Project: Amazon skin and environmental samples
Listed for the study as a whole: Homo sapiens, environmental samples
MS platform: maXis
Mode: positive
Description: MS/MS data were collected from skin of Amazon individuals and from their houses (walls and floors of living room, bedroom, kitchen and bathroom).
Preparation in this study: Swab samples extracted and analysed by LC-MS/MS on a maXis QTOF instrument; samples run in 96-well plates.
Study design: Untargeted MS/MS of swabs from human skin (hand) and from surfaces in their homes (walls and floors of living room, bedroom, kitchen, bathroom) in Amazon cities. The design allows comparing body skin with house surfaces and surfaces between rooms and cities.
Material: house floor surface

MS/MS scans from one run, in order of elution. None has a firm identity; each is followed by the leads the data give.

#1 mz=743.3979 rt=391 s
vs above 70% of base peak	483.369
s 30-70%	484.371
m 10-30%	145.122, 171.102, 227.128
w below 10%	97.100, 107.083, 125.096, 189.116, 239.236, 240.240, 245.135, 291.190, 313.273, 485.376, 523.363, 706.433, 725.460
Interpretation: Tentatively the lipid PI 25:1;O2 (C34H63O15P, [M+H]+). (p = 0.64).
Assigned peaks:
  97.100 C7H13+
  125.096 C8H13O+
  145.122 C8H17O2+
  171.102 C9H15O3+
  227.128 C12H19O4+
  239.236 C16H31O+
  313.273 C19H37O3+
  483.369 C28H51O6+

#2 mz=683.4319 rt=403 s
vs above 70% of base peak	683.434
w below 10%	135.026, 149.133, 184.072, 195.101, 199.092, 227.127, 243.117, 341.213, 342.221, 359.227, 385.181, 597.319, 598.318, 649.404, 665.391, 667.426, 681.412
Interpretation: Fragments with one fitting formula: 149.133 C11H17+.

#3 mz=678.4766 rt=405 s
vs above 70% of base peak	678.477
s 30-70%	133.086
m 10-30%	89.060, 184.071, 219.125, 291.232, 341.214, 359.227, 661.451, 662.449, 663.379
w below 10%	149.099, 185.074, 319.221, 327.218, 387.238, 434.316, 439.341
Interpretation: Losses from the precursor: NH3 to 661.451. Fragments with one fitting formula: 133.086 C6H13O3+, 89.060 C4H9O2+.

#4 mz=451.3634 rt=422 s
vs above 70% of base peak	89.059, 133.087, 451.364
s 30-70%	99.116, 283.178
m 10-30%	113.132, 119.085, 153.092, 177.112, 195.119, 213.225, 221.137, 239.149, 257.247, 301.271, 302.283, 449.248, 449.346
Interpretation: Likely formula C24H50O7 ([M+H]+, ion C24H51O7+).

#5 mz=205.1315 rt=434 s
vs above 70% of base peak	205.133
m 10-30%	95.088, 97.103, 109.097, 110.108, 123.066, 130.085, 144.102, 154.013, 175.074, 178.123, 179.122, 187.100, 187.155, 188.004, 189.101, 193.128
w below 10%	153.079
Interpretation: Composition C10H18N2NaO+; not identified further. This ion alone may not settle the call.

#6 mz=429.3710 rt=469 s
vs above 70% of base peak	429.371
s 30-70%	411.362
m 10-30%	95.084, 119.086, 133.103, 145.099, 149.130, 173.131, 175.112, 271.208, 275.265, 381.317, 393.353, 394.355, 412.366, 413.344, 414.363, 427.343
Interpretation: Best ion formula, uncertain: C29H49O2+.

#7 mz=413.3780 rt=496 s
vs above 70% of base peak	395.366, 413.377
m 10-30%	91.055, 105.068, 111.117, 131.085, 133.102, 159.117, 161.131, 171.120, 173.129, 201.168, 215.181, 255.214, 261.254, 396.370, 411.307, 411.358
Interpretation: Composition C29H49O+; not identified further.

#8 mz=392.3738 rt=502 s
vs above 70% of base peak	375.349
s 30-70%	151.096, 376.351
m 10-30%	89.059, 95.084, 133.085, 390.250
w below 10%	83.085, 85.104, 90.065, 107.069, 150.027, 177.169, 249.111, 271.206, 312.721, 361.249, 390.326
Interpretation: Best ion formula, uncertain: C22H50NO4+. (p = 0.70).
Assigned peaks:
  83.085 C6H11+
  151.096 C6H15O4+
  375.349 C22H47O4+
Candidates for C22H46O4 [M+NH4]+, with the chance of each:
  2-[2-(2-hexadecoxyethoxy)ethoxy]ethanol, CCCCCCCCCCCCCCCCOCCOCCOCCO (0.38)
  something else (0.62)

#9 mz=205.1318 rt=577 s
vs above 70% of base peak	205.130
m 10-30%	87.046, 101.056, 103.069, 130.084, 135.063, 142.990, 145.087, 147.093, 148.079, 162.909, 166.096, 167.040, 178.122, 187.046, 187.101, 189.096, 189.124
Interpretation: Losses from the precursor: HCN to 178.122. Fragments with one fitting formula: 145.087 C7H13O3+.

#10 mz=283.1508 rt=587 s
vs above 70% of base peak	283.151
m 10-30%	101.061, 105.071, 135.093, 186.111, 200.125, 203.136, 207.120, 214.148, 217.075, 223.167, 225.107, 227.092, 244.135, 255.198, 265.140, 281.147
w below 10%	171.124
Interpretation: Losses from the precursor: H2O to 265.140. Fragments with one fitting formula: 105.071 C8H9+.

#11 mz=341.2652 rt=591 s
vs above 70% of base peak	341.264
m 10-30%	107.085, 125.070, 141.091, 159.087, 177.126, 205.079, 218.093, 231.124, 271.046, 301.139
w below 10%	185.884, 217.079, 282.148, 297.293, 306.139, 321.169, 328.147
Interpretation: Fragments with one fitting formula: 141.091 C8H13O2+, 107.085 C8H11+.

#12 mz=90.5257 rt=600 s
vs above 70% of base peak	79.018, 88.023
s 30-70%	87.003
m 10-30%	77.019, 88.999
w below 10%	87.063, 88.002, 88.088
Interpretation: No annotation.
